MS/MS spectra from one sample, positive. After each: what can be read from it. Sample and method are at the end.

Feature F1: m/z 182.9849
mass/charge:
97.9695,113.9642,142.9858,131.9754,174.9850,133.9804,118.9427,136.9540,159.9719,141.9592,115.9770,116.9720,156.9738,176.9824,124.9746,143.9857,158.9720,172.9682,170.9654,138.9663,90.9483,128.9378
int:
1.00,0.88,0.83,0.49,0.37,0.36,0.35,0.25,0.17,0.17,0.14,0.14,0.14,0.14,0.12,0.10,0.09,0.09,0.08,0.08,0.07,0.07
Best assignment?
Reads as inorganic or metal-containing ion. Confidence 0.80. RT 0.4 min.

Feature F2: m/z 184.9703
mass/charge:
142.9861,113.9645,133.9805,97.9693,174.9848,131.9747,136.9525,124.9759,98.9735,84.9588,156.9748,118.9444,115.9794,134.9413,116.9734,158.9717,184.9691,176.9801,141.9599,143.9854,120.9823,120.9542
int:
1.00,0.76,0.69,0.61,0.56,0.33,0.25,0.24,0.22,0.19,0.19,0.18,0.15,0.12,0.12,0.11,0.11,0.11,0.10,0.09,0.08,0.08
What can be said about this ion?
Reads as inorganic or metal-containing ion. Confidence 0.80. RT 1.3 min.

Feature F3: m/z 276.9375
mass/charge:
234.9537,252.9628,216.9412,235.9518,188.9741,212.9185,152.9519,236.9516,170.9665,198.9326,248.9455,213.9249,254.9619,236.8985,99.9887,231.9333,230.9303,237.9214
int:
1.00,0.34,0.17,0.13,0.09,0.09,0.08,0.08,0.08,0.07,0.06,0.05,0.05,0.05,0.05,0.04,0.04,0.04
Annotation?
Reads as inorganic or metal-containing ion. Confidence 0.80. RT 1.4 min.

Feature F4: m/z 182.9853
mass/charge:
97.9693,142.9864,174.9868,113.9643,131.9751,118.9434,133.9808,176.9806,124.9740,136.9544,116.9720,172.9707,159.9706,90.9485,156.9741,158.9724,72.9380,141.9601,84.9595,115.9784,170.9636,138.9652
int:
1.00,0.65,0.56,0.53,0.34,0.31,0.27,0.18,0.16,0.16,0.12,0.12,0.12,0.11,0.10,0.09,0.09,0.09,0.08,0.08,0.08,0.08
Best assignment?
Reads as inorganic or metal-containing ion. Confidence 0.80. RT 1.8 min.

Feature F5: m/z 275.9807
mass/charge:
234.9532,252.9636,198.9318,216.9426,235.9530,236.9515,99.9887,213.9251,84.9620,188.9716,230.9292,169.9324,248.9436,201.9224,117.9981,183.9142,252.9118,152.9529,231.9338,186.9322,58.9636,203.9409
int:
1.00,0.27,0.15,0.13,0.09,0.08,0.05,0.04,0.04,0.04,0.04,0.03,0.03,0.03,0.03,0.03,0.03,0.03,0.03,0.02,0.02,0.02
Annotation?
Reads as inorganic or metal-containing ion. Confidence 0.80. RT 3.0 min.

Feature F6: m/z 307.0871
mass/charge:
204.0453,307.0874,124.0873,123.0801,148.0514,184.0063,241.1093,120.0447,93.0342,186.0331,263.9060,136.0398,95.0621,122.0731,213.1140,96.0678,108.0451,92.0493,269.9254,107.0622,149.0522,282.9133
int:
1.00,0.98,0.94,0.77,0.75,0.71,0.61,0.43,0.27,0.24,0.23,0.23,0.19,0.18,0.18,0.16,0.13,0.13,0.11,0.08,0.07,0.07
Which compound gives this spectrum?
Likely Cc1cc(C)nc(NS(=O)(=O)c2ccc(NC=O)cc2)n1 (C13H14N4O3S, [M+H]+). Class: Benzene and substituted derivatives. Confidence 0.71. RT 3.2 min.
Assigned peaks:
92.0493 C6H6N+
93.0342 C6H5O+
108.0451 C6H6NO+
120.0447 C7H6NO+ (piece *c1ccc(NC=O)cc1)
122.0731 C8H10O+•
123.0801 C8H11O+
124.0873 C6H10N3+ (piece *Nc1nc(C)cc(C)n1)
136.0398 C7H6NO2+
148.0514 C7H6N3O+
184.0063 C7H6NO3S+ (piece *S(=O)(=O)c1ccc(NC=O)cc1)
186.0331 C6H8N3O2S+ (piece *S(=O)(=O)Nc1nc(C)cc(C)n1)
204.0453 C6H10N3O3S+
213.1140 C12H13N4+ (CH2O3S lost)
241.1093 C13H13N4O+ (H2O2S lost)
307.0874 precursor
Ranked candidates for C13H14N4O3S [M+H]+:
Cc1cc(C)nc(NS(=O)(=O)c2ccc(NC=O)cc2)n1, p=0.71
other, p=0.29

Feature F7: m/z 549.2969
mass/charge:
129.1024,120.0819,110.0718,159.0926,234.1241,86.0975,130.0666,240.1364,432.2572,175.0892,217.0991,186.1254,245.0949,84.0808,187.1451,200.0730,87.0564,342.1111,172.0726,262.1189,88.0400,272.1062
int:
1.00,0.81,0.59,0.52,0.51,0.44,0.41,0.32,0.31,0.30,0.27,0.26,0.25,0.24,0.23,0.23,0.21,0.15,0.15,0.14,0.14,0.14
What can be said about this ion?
No confident match or formula. RT 3.8 min.

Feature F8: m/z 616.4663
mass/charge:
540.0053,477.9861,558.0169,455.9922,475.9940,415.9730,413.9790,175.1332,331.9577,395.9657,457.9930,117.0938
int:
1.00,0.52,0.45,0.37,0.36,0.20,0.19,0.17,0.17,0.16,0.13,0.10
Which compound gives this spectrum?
Best ion formula, uncertain: C30H66NO11+. A better scan would help confirm this. Some main peaks are unassigned, so the spectrum may be mixed. RT 5.9 min.

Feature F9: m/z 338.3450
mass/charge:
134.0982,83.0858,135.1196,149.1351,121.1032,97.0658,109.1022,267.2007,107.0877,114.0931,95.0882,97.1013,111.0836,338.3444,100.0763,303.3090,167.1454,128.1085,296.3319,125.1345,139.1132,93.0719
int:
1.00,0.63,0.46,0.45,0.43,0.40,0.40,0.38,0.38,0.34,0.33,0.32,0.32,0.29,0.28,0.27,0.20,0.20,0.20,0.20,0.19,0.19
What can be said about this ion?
Neutral losses: H2O + NH3 to 303.3090. RT 9.4 min.

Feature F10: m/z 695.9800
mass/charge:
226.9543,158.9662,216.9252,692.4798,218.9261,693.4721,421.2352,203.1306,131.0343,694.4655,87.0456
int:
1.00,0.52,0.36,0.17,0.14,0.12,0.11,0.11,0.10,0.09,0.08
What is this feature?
Reads as inorganic or metal-containing ion. Confidence 0.80. RT 11.1 min.

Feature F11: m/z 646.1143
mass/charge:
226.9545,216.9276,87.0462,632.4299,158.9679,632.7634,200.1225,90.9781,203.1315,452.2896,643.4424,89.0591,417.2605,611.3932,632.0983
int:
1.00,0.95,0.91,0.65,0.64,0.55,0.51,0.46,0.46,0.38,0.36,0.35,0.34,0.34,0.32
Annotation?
Reads as inorganic or metal-containing ion. A better scan would help confirm this. Confidence 0.66. RT 11.3 min.

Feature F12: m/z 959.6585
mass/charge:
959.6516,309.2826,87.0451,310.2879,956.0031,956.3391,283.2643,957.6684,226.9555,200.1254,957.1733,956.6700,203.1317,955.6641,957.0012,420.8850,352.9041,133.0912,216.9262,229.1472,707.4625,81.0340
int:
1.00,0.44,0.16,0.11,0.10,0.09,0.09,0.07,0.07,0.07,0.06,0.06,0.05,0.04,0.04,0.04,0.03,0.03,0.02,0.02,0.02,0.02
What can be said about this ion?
Unknown. RT 11.3 min.

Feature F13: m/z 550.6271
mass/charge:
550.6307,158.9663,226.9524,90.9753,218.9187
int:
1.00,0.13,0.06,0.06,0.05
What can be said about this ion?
Reads as inorganic or metal-containing ion. Confidence 0.80. RT 12.2 min.

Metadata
Organism or sample type: Mus musculus
Instrument: maXis
Preparation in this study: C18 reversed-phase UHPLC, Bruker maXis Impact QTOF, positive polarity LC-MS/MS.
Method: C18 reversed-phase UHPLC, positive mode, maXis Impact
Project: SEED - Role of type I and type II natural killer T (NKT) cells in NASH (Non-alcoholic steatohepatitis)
